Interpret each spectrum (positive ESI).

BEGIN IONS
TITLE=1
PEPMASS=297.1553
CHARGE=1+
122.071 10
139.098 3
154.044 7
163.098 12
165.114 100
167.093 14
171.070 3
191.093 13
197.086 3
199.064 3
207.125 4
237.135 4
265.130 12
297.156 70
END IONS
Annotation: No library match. Candidate ion formulas, none certain: C13H21N4O4+, score 0.21. Neutral losses: CH4O to 265.130, C5H8O4 to 165.114. Small ions: 167.093 C7H11N4O+, 165.114 C8H13N4+, 163.098 C8H11N4+, 122.071 C6H8N3+. Observed at 103 s.

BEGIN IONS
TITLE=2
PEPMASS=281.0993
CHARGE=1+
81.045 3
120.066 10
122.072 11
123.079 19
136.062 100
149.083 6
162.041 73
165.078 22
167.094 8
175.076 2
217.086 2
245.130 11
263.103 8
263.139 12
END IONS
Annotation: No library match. Candidate ion formulas, none certain: C10H13N6O4+, score 0.42. Small ions: 162.041 C6H4N5O+, 149.083 C7H9N4+, 136.062 C5H6N5+, 122.072 C6H8N3+, 120.066 C4H10NO3+. Commonly read as 136.062 (protonated adenine), though other structures fit. Observed at 148 s.

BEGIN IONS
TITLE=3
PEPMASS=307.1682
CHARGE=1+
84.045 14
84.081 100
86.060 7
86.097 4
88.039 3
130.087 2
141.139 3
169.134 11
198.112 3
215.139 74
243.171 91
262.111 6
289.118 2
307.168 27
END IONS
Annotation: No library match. Candidate ion formulas, none certain: C13H27N2O4S+, score 0.72. If right, neutral C13H26N2O4S, [M+H]+. Assuming C13H27N2O4S+: fragments: 262.111 C11H20NO4S+, 243.171 C12H23N2O3+, 215.139 C10H19N2O3+, 169.134 C9H17N2O+, 86.060 C4H8NO+, 84.081 C5H10N+, 84.045 C4H6NO+. Observed at 151 s.

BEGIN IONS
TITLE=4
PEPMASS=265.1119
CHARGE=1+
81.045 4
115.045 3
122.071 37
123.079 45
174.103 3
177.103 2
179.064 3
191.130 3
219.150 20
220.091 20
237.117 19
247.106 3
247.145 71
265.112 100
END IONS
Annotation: The ion is C12H17N4OS+. Estimated probability 0.93. Observed at 185 s.
Assigned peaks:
81.045 C4H5N2+
122.071 C6H8N3+
123.079 C6H9N3+•
174.103 C10H12N3+ loss of C2H5NOS
179.064 C9H11N2S+ loss of C3H6N2O
191.130 C10H15N4+ loss of C2H2OS
220.091 C11H14N3S+ loss of CH3NO
237.117 C11H17N4S+ loss of CO
265.112 C12H17N4OS+ precursor

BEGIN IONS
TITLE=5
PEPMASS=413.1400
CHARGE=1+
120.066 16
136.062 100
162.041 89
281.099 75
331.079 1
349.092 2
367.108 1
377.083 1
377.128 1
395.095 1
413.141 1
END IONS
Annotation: [M+H]+ of C15H20N6O8, probably N6-Threonylcarbamoyladenosine, CC(O)C(NC(=O)Nc1ncnc2c1ncn2C1OC(CO)C(O)C1O)C(=O)O. Class: Purine nucleosides. Estimated probability 0.76. Observed at 172 s.
Structure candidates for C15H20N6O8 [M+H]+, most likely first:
0.76 N6-Threonylcarbamoyladenosine, CC(O)C(NC(=O)Nc1ncnc2c1ncn2C1OC(CO)C(O)C1O)C(=O)O
0.24 none of these
Assigned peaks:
120.066 C4H10NO3+
136.062 C5H6N5+ protonated adenine
162.041 C6H4N5O+
281.099 C10H13N6O4+
413.141 C15H21N6O8+ precursor

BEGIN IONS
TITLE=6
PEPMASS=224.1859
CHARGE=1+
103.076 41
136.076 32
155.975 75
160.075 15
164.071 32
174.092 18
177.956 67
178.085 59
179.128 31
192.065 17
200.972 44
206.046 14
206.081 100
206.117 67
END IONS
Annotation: Best ion formula, uncertain: C10H26NO4+. This spectrum alone may not be enough to confirm it. Observed at 153 s.

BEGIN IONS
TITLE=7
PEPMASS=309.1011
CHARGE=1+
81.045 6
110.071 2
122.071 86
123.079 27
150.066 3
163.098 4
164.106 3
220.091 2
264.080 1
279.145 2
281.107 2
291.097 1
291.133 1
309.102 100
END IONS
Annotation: Tentatively cycotiamine, CC(=C1CCOC(=O)S1)N(C=O)Cc1cnc(C)nc1N (C13H16N4O3S, [M+H]+). Estimated probability 0.53. Observed at 121 s.
Structure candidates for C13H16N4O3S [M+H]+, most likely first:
0.53 cycotiamine, CC(=C1CCOC(=O)S1)N(C=O)Cc1cnc(C)nc1N
0.47 none of these
Assigned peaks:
81.045 C4H5N2+
122.071 C6H8N3+
123.079 C6H9N3+•
163.098 C8H11N4+
309.102 C13H17N4O3S+ precursor

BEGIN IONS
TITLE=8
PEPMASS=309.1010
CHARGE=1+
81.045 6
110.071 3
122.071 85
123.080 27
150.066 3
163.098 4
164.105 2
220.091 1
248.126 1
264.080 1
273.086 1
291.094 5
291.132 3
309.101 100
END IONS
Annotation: Tentatively cycotiamine, CC(=C1CCOC(=O)S1)N(C=O)Cc1cnc(C)nc1N (C13H16N4O3S, [M+H]+). Estimated probability 0.53. Observed at 110 s.
Structure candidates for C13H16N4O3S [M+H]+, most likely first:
0.53 cycotiamine, CC(=C1CCOC(=O)S1)N(C=O)Cc1cnc(C)nc1N
0.47 none of these
Assigned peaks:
81.045 C4H5N2+
122.071 C6H8N3+
123.080 C6H9N3+•
163.098 C8H11N4+
309.101 C13H17N4O3S+ precursor

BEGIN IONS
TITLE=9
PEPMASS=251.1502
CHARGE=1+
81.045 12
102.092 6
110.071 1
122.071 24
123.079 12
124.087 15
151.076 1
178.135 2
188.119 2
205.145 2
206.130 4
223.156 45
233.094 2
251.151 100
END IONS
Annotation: Ion C12H19N4O2+, likely [M+H]+ of C12H18N4O2; structure open. Class: Diazines. Estimated probability 0.74. Observed at 106 s.
Structure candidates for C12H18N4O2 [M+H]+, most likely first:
0.19 CC(=CCCO)N(C=O)Cc1cnc(C)nc1N
0.09 CCC(=O)C(C)N(C=O)Cc1cnc(C)nc1N (in silico)
0.72 none of these
Assigned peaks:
81.045 C4H5N2+
102.092 C5H12NO+
122.071 C6H8N3+
123.079 C6H9N3+•
124.087 C6H10N3+
205.145 C11H17N4+ loss of CH2O2
206.130 C11H16N3O+ loss of CH3NO
223.156 C11H19N4O+ loss of CO
251.151 C12H19N4O2+ precursor

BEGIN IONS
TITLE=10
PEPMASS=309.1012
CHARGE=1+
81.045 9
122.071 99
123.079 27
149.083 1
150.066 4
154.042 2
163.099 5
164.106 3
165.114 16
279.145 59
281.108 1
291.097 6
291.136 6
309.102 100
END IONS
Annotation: Tentatively cycotiamine, CC(=C1CCOC(=O)S1)N(C=O)Cc1cnc(C)nc1N (C13H16N4O3S, [M+H]+). Estimated probability 0.52. Observed at 132 s.
Structure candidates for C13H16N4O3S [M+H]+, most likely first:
0.52 cycotiamine, CC(=C1CCOC(=O)S1)N(C=O)Cc1cnc(C)nc1N
0.48 none of these
Assigned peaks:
81.045 C4H5N2+
122.071 C6H8N3+
123.079 C6H9N3+•
163.099 C8H11N4+
165.114 C8H13N4+
309.102 C13H17N4O3S+ precursor

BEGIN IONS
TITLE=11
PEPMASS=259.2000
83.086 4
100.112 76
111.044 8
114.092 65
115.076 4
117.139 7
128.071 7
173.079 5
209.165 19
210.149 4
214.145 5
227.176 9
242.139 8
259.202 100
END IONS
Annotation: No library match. No confident formula. Small ions: 128.071 C6H10NO2+, 117.139 C6H17N2+, 115.076 C6H11O2+, 114.092 C6H12NO+, 100.112 C6H14N+. Observed at 183 s.

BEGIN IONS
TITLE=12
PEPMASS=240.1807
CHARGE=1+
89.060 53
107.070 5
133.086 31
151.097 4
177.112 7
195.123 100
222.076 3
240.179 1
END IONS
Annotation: [M+NH4]+ of C10H22O5, probably 3,6,9,12-Tetraoxatetradecan-1-ol, CCOCCOCCOCCOCCO. Class: Organooxygen compounds. Estimated probability 0.73. Observed at 99 s.
Structure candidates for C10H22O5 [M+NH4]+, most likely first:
0.73 3,6,9,12-Tetraoxatetradecan-1-ol, CCOCCOCCOCCOCCO
0.27 none of these
Assigned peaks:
89.060 C4H9O2+
107.070 C4H11O3+
151.097 C6H15O4+ loss of C4H11NO
177.112 C8H17O4+ loss of C2H9NO
195.123 C8H19O5+ loss of C2H7N
240.179 C10H26NO5+ precursor

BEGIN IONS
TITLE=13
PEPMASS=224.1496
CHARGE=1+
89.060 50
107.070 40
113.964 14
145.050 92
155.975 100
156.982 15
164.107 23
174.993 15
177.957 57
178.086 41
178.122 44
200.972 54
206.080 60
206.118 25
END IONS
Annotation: Best ion formula, uncertain: C9H22NO5+. Another ion of the same compound would help confirm this. Observed at 126 s.

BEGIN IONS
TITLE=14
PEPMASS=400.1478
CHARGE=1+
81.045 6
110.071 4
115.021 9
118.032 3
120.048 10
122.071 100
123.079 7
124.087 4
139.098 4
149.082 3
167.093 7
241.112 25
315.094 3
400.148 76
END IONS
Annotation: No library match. No confident formula. Small ions: 167.093 C7H11N4O+, 122.071 C6H8N3+, 81.045 C4H5N2+. Observed at 149 s.

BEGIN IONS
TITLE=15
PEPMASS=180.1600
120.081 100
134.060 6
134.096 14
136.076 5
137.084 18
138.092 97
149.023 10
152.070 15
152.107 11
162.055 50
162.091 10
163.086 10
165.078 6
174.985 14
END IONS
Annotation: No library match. No confident formula. Observed at 138 s.

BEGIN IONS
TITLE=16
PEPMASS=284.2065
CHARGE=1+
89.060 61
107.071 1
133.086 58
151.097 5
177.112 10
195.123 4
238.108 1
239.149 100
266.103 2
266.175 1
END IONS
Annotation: Tentatively 3,6,9,12,15-Pentaoxaheptadecan-1-ol, CCOCCOCCOCCOCCOCCO (C12H26O6, [M+NH4]+). Class: Organooxygen compounds. Estimated probability 0.55. Observed at 139 s.
Structure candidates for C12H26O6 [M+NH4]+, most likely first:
0.55 3,6,9,12,15-Pentaoxaheptadecan-1-ol, CCOCCOCCOCCOCCOCCO
0.45 none of these
Assigned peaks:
89.060 C4H9O2+
133.086 C6H13O3+
151.097 C6H15O4+
195.123 C8H19O5+ loss of C4H11NO
239.149 C10H23O6+ loss of C2H7N

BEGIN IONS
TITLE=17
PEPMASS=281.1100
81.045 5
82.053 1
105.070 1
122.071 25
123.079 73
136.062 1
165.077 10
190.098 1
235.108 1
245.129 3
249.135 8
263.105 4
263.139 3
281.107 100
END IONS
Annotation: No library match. Candidate ion formulas, none certain: C8H17N4O7+, score 0.55. If right, neutral C8H16N4O7, [M+H]+. Assuming C8H17N4O7+: main product ions: 165.077 C7H9N4O+, 122.071 C6H8N3+, 81.045 C4H5N2+. Observed at 111 s.

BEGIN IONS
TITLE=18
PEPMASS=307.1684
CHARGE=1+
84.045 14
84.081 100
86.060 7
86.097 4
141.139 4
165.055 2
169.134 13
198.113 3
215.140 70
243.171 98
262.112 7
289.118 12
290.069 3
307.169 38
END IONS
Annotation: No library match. Candidate ion formulas, none certain: C13H27N2O4S+, score 0.52. If right, neutral C13H26N2O4S, [M+H]+. Assuming C13H27N2O4S+: main product ions: 262.112 C11H20NO4S+, 243.171 C12H23N2O3+, 215.140 C10H19N2O3+, 169.134 C9H17N2O+, 86.060 C4H8NO+, 84.081 C5H10N+, 84.045 C4H6NO+. Observed at 144 s.

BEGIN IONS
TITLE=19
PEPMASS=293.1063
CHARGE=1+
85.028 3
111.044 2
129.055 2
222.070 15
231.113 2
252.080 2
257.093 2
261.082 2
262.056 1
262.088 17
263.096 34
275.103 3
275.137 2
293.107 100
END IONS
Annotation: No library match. Candidate ion formulas, none certain: C13H17N4O2S+, score 0.19. Neutral losses: CH2O to 263.096. Small ions: 85.028 C4H5O2+. Observed at 145 s.

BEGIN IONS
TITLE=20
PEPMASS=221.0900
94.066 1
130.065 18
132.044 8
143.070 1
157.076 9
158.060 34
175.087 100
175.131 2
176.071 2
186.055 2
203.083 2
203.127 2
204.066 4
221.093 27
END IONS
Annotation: Ion C11H13N2O3+, likely [M+H]+ of C11H12N2O3; structure open. Class: Carboxylic acids and derivatives. Estimated probability 0.88. Observed at 105 s.
Structure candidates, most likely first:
0.10 Oxindolylalanine, NC(CC1C(=O)Nc2ccccc21)C(=O)O as [M+H]+
0.06 2-hydroxy-tryptophan, NC(Cc1c(O)[nH]c2ccccc12)C(=O)O as [M+H]+
0.03 NC(Cc1cccc(CC(=O)NO)c1)C(=O)O as [M+H-H2O]+
0.81 none of these
Assigned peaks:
130.065 C9H8N+ loss of C2H5NO3
132.044 C8H6NO+ loss of C3H7NO2
157.076 C10H9N2+ loss of CH2O2 + H2O
158.060 C10H8NO+ loss of CH5NO2
175.087 C10H11N2O+ loss of CH2O2
221.093 C11H13N2O3+ precursor

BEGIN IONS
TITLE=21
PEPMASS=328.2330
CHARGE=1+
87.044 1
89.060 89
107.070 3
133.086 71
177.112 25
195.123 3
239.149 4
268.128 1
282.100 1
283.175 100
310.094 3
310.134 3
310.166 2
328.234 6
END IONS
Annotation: Tentatively CCOCCOCCOCCOCCOCCOCCO (C14H30O7, [M+NH4]+). Class: Organooxygen compounds. Estimated probability 0.63. Observed at 169 s.
Structure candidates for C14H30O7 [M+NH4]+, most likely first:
0.63 CCOCCOCCOCCOCCOCCOCCO
0.37 none of these
Assigned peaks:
89.060 C4H9O2+
133.086 C6H13O3+
177.112 C8H17O4+
239.149 C10H23O6+ loss of C4H11NO
283.175 C12H27O7+ loss of C2H7N
328.234 C14H34NO7+ precursor

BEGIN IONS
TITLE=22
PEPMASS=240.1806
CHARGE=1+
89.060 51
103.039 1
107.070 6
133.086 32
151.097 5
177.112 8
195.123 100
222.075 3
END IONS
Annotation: [M+NH4]+ of C10H22O5, probably 3,6,9,12-Tetraoxatetradecan-1-ol, CCOCCOCCOCCOCCO. Class: Organooxygen compounds. Estimated probability 0.73. Observed at 104 s.
Structure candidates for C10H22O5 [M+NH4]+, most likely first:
0.73 3,6,9,12-Tetraoxatetradecan-1-ol, CCOCCOCCOCCOCCO
0.27 none of these
Assigned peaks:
89.060 C4H9O2+
107.070 C4H11O3+
151.097 C6H15O4+ loss of C4H11NO
177.112 C8H17O4+ loss of C2H9NO
195.123 C8H19O5+ loss of C2H7N

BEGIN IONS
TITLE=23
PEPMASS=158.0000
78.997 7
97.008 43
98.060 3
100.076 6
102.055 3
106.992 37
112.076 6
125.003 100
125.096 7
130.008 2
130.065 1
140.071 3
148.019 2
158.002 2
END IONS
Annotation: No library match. No confident formula. Observed at 125 s.

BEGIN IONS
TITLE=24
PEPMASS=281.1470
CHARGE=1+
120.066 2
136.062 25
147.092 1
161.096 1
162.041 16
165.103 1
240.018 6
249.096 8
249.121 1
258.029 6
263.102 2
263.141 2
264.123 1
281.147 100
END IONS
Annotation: Best ion formula, uncertain: C12H22N2NaO4+. Another ion of the same compound would help confirm this. Observed at 177 s.

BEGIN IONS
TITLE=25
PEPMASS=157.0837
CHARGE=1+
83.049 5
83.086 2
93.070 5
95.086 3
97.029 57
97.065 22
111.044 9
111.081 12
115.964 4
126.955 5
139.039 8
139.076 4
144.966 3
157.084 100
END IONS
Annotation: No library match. No confident formula. Small ions: 111.044 C6H7O2+, 97.029 C5H5O2+, 83.049 C5H7O+. Observed at 110 s.

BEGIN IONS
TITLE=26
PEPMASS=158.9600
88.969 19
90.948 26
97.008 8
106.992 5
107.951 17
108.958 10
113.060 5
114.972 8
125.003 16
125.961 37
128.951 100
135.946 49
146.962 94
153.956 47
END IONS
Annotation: Likely inorganic or metal-containing ion. Estimated probability 0.80. Observed at 102 s.

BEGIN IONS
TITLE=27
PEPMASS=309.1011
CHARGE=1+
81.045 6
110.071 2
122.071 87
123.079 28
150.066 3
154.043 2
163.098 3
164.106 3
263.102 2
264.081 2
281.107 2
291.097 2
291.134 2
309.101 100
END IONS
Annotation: Tentatively cycotiamine, CC(=C1CCOC(=O)S1)N(C=O)Cc1cnc(C)nc1N (C13H16N4O3S, [M+H]+). Estimated probability 0.53. Observed at 115 s.
Structure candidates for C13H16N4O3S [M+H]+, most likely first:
0.53 cycotiamine, CC(=C1CCOC(=O)S1)N(C=O)Cc1cnc(C)nc1N
0.47 none of these
Assigned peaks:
81.045 C4H5N2+
122.071 C6H8N3+
123.079 C6H9N3+•
309.101 C13H17N4O3S+ precursor

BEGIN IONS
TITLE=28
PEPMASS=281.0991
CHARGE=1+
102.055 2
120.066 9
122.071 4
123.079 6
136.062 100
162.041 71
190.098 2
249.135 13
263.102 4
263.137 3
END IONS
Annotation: Tentatively 3-hydroxy-2-(7H-purin-6-ylcarbamoylamino)butanoic acid, CC(O)C(NC(=O)Nc1ncnc2nc[nH]c12)C(=O)O (C10H12N6O4, [M+H]+). Estimated probability 0.66. Observed at 136 s.
Structure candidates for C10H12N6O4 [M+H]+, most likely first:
0.66 3-hydroxy-2-(7H-purin-6-ylcarbamoylamino)butanoic acid, CC(O)C(NC(=O)Nc1ncnc2nc[nH]c12)C(=O)O
0.34 none of these
Assigned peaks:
120.066 C4H10NO3+
136.062 C5H6N5+
162.041 C6H4N5O+

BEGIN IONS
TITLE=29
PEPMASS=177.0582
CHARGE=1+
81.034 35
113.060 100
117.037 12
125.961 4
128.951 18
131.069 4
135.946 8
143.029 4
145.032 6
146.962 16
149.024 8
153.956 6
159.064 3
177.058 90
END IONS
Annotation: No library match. Candidate ion formulas, none certain: C7H13O3S+, score 0.37. Neutral losses: C2H4O2 to 117.037. Small ions: 113.060 C6H9O2+. Observed at 142 s.

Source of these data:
Species: Pseudo-nitzschia galaxiae
MS platform: Q-Exactive
Preparation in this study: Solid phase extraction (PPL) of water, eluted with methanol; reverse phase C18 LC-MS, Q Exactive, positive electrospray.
Material: culture dissolved organic matter
Extract: filtered (DOM)
Data set: Pseudonitzschia Metabolomes
Tags: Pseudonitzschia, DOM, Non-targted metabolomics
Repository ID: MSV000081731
